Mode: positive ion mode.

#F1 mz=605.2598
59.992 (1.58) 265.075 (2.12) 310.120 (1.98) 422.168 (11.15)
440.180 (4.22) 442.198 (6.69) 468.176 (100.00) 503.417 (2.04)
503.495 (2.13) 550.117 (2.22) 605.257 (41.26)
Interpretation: Likely formula C32H36N4O8 ([M+H]+, ion C32H37N4O8+). This scan alone may not settle the call. Elutes at 4.6 min.

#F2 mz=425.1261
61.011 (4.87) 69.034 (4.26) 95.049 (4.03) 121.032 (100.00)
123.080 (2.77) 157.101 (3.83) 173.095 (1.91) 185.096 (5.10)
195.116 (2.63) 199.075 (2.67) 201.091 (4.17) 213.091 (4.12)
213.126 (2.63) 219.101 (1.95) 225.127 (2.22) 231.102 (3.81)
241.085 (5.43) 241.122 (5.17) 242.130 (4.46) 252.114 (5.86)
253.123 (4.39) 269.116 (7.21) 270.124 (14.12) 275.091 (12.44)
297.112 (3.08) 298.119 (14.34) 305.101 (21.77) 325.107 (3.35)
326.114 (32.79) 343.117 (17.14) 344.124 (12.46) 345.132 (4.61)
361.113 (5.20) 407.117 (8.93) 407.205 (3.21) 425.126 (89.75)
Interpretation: [M+H]+ of C20H24O8S; a weak lead is C[S+]([O-])CC(C)(O)C1OC(=O)C=C2C3(C)C4OC4CC4(C)C(=O)OC(C43)C3OC231 or something close to it. Class: Naphthopyrans. Elutes at 4.6 min.

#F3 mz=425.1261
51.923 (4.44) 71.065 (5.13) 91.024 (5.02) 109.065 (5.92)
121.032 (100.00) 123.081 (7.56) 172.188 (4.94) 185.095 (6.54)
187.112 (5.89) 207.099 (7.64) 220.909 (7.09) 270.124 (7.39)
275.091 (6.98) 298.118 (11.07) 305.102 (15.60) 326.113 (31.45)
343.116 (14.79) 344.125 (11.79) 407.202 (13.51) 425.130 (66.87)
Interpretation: [M+H]+ of C20H24O8S; a weak lead is C[S+]([O-])CC(C)(O)C1OC(=O)C=C2C3(C)C4OC4CC4(C)C(=O)OC(C43)C3OC231 or something close to it. This scan alone may not settle the call. Elutes at 4.6 min.

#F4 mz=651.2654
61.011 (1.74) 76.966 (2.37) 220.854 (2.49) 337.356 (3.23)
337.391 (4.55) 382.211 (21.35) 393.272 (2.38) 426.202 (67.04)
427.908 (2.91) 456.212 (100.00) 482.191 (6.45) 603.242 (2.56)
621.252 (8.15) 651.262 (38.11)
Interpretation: Ion formula probably C33H39N4O10+. This scan alone may not settle the call. Elutes at 4.6 min.

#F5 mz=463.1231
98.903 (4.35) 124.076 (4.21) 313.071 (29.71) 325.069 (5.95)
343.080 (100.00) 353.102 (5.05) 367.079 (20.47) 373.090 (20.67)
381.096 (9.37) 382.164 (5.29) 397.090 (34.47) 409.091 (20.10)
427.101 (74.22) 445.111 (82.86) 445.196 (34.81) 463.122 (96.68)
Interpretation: Ion formula C22H23O11+; adduct and structure open. Elutes at 4.6 min.

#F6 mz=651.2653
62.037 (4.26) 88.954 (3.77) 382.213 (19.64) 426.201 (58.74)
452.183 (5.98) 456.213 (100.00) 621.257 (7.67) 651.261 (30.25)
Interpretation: Ion formula probably C33H39N4O10+. This scan alone may not settle the call. Elutes at 4.6 min.

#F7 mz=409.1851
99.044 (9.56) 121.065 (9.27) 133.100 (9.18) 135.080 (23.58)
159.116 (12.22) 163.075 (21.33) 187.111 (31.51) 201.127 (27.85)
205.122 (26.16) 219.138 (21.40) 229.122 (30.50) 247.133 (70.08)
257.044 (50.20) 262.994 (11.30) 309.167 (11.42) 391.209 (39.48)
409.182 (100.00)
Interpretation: Losses from the precursor: C6H10O5 to 247.133, C6H12O6 to 229.122. Ion formula probably C21H29O8+. Elutes at 4.6 min.

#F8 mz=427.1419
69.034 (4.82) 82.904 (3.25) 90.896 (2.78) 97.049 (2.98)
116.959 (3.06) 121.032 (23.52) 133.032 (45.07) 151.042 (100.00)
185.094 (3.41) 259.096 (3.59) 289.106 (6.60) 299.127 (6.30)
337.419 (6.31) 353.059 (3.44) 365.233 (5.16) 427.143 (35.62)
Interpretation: Ion formula probably C20H27O8S+. This ion alone may not settle the call. Elutes at 4.6 min.

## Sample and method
Species: Podocarpus macrophyllus
Acquired on: Orbitrap Fusion
This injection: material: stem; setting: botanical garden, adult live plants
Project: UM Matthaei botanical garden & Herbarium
